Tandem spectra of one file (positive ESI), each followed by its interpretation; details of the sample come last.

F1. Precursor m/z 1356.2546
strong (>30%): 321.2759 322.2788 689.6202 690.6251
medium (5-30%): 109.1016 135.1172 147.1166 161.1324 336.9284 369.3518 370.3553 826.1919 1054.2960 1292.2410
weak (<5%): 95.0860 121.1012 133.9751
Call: Small ions: 135.1172 C10H15+, 109.1016 C8H13+. No formula scored well. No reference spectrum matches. Eluted at 35.0 min.

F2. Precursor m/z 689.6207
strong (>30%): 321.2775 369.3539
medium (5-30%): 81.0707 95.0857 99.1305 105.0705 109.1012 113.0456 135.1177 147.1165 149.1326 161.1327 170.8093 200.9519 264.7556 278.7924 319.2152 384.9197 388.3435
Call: Small ions: 161.1327 C12H17+, 149.1326 C11H17+, 135.1177 C10H15+, 109.1012 C8H13+, 105.0705 C8H9+, 95.0857 C7H11+. Candidate ion formulas, none certain: C46H82NaO2+ (score 0.10, explains 49%). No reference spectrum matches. Eluted at 35.0 min.

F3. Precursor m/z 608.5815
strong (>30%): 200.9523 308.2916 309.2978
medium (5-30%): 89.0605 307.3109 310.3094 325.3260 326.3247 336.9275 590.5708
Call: Ion formula probably C38H75N2O3+. The selected precursor is its M+1 isotope peak. Eluted at 35.0 min.

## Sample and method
Organism: Homo sapiens
Mass spectrometer: Exactive (Thermo Scientific)
Preparation in this study: Lipids extracted from cells, resuspended in chloroform/methanol 2:1; Ultimate 3000 UHPLC, Accucore C18 reverse phase column, Q Exactive Orbitrap, positive ESI, m/z 250-1800.
Sample metadata: material: hepatoma cells; extract: chloroform/methanol; treatment: untreated control; strain: HepG2
Study: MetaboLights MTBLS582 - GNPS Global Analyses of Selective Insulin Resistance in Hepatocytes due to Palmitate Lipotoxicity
Keywords: Homo sapiens
